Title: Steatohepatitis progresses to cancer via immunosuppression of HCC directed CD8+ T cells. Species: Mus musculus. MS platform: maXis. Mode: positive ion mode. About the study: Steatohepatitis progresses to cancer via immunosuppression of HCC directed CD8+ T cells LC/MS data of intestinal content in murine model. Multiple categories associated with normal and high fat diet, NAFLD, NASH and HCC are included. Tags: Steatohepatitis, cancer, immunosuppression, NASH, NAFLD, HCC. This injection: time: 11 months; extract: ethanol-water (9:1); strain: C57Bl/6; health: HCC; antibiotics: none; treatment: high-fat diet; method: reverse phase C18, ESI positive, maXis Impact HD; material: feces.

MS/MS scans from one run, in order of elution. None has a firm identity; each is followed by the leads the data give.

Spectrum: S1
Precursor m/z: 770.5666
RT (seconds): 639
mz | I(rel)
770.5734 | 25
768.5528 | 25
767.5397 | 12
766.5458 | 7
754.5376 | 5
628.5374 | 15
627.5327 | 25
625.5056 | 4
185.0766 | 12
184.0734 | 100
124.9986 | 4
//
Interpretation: Likely formula C43H80NO8P ([M+H]+, ion C43H81NO8P+).
Peak assignments: m/z 184.0734 C5H15NO4P+; m/z 627.5327 C41H71O4+ loss of C2H10NO4P; m/z 754.5376 C42H77NO8P+ loss of CH4; m/z 770.5734 precursor

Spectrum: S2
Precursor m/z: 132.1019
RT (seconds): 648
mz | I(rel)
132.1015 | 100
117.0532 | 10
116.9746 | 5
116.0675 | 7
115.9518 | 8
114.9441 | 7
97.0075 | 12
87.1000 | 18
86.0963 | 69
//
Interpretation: Likely formula C6H13NO2 ([M+H]+, ion C6H14NO2+). Class: Carboxylic acids and derivatives. A better scan would help confirm this.
Chance of each structure for C6H13NO2 [M+H]+: 0.47 Leucine, CC(C)CC(N)C(=O)O; 0.06 Isoleucine, CCC(C)C(N)C(=O)O; 0.47 something else
Peak assignments: m/z 86.0963 C5H12N+ loss of CH2O2; m/z 132.1015 precursor

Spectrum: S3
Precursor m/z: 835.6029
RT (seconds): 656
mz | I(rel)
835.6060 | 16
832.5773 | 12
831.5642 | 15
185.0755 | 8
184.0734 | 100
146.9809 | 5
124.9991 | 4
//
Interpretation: Likely the lipid PC 40:6 (C48H84NO8P, [M+H]+). What was isolated is the M+1 isotope of that ion.

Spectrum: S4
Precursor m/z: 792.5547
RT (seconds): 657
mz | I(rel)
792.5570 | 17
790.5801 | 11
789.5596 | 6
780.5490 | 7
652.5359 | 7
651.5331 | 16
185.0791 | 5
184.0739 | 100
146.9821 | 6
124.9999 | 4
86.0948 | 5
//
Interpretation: The ion is C45H79NO8P+. Class: Glycerophospholipids. A better scan would help confirm this.
Peak assignments: m/z 124.9999 C2H6O4P+; m/z 184.0739 C5H15NO4P+; m/z 651.5331 C43H71O4+ loss of C2H8NO4P; m/z 792.5570 precursor

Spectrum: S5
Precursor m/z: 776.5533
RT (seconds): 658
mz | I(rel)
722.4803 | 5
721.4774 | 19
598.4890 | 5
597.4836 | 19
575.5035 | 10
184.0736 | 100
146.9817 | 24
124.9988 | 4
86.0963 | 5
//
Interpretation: Ion formula probably C45H79NO7P+. Class: Glycerophospholipids.
Peak assignments: m/z 86.0963 C5H12N+; m/z 124.9988 C2H6O4P+; m/z 184.0736 C5H15NO4P+; m/z 575.5035 C37H67O4+; m/z 597.4836 C32H70O7P+ loss of C13H9N

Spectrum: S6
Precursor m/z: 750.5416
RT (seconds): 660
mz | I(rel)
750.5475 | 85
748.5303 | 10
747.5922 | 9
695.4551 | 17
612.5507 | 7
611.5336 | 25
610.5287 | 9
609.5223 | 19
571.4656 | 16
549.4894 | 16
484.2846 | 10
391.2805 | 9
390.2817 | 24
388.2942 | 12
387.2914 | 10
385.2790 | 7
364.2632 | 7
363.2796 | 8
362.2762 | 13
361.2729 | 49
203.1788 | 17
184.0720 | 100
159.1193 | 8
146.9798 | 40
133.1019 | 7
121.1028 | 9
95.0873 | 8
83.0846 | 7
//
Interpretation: Losses from the precursor: C2H8NO4P to 609.5223. Formula: undetermined. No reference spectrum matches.

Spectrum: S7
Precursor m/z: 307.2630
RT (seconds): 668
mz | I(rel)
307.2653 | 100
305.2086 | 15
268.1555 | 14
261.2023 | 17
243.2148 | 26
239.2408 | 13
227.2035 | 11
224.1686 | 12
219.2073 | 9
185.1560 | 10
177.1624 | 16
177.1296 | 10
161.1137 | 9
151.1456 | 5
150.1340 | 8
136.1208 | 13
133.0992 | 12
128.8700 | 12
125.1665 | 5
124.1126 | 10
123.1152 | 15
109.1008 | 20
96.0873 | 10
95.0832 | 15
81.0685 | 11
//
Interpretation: Fragments with one fitting formula: 109.1008 C8H13+. Formula: undetermined. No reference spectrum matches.

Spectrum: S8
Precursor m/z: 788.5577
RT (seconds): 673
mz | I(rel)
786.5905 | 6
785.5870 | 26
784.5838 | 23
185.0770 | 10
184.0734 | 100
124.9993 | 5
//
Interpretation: Ion formula probably C44H80NNaO7P+. This ion alone may not settle the call.

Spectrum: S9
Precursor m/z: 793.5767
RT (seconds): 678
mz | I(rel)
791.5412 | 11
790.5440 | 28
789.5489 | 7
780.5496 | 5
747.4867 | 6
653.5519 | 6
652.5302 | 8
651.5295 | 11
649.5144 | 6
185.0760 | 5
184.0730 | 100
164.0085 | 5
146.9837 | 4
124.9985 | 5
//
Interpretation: A weak lead: PC 34:1;O2, C42H82NO10P, [M+H]+. What was isolated is the M+1 isotope of that ion.

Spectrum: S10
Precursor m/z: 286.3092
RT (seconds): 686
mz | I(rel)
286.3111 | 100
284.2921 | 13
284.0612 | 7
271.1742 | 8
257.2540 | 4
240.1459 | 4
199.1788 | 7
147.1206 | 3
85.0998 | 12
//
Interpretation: Ion formula probably C18H40NO+. A better scan would help confirm this.

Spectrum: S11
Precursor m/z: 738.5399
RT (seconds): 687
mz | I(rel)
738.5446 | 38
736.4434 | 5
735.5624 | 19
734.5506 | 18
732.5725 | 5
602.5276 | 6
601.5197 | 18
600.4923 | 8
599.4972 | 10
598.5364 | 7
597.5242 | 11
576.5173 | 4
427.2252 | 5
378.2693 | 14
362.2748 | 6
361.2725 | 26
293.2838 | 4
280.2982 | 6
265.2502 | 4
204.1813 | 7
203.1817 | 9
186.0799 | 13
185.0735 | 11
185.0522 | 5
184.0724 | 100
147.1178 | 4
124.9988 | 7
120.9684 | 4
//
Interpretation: Ion formula probably C42H77NO7P+. A better scan would help confirm this.
Peak assignments: m/z 120.9684 C2H2O4P+; m/z 124.9988 C2H6O4P+; m/z 184.0724 C5H15NO4P+; m/z 293.2838 C20H37O+; m/z 361.2725 C23H37O3+; m/z 427.2252 C22H36O6P+; m/z 597.5242 C40H69O3+ loss of C2H8NO4P; m/z 601.5197 C39H69O4+ loss of C3H8NO3P; m/z 602.5276 C35H73NO4P+ loss of C7H4O3; m/z 738.5446 precursor

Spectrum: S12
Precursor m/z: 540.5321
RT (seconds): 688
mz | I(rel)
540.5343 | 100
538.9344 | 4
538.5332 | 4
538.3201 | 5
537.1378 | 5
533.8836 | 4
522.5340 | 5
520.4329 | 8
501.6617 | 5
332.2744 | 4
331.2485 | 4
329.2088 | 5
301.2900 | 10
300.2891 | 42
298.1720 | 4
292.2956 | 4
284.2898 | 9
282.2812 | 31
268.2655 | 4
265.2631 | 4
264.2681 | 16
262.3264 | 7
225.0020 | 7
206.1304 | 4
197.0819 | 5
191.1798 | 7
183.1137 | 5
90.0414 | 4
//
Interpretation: Ion formula probably C34H70NO3+. A better scan would help confirm this.

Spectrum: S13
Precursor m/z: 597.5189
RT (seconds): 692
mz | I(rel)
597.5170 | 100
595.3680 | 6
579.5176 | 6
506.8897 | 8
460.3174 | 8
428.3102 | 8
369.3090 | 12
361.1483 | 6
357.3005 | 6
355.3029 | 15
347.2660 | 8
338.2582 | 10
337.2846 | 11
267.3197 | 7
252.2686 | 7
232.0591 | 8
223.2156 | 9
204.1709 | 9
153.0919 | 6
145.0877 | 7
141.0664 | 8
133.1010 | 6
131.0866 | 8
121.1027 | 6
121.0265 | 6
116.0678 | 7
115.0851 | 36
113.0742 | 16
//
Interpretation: Ion formula probably C35H69N2O5+. A better scan would help confirm this.

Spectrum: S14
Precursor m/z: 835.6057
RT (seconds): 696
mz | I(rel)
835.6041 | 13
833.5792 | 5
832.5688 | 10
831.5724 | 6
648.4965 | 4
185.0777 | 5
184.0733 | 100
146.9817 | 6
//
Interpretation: A weak lead: PC 40:6, C48H84NO8P, [M+H]+. What was isolated is the M+1 isotope of that ion.

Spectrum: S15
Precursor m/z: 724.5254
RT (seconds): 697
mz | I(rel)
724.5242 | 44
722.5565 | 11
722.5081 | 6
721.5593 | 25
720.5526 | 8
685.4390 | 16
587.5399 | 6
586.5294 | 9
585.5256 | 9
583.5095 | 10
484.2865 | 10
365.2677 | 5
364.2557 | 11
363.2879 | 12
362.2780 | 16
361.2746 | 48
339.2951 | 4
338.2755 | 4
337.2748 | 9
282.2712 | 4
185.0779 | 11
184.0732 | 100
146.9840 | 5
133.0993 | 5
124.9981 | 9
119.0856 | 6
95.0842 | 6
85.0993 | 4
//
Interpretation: Fragments with one fitting formula: 119.0856 C9H11+. Ranked ion formulas (unconfirmed): C43H70N3O6+ 0.09. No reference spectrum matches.

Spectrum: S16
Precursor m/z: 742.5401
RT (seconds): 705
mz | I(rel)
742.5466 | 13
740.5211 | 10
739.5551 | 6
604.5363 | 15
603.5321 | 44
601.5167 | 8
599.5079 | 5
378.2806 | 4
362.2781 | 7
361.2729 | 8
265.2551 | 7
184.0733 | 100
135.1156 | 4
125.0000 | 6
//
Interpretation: Ion formula probably C41H77NO8P+.
Peak assignments: m/z 125.0000 C2H6O4P+; m/z 184.0733 C5H15NO4P+; m/z 361.2729 C23H37O3+; m/z 601.5167 C39H69O4+ loss of C2H8NO4P; m/z 603.5321 C39H71O4+ loss of C2H6NO4P

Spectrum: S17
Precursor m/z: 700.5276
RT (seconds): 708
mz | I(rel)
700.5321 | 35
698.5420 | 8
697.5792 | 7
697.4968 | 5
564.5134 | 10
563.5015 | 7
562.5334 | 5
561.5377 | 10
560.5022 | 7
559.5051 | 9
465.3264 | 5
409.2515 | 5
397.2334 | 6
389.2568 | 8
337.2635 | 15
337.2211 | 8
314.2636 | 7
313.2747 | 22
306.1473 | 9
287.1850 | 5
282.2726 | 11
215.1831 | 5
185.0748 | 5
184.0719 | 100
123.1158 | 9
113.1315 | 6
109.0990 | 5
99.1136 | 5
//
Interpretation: Ion formula probably C39H75NO7P+. Class: Glycerophospholipids.
Peak assignments: m/z 113.1315 C8H17+; m/z 123.1158 C9H15+; m/z 184.0719 C9H12O4+•; m/z 397.2334 C18H38O7P+; m/z 560.5022 C36H66NO3+ loss of C3H9O4P; m/z 563.5015 C36H67O4+ loss of C3H8NO3P; m/z 700.5321 precursor

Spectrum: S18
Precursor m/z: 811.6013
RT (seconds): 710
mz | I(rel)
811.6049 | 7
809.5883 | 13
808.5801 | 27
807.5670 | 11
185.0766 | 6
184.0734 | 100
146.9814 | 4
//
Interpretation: Likely the lipid PC 38:4 (C46H84NO8P, [M+H]+). What was isolated is the M+1 isotope of that ion.

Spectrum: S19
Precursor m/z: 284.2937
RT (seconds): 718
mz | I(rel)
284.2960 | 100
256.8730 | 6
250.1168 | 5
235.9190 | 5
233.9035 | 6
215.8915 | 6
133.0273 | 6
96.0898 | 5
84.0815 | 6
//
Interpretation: Ion formula probably C18H38NO+. A better scan would help confirm this.
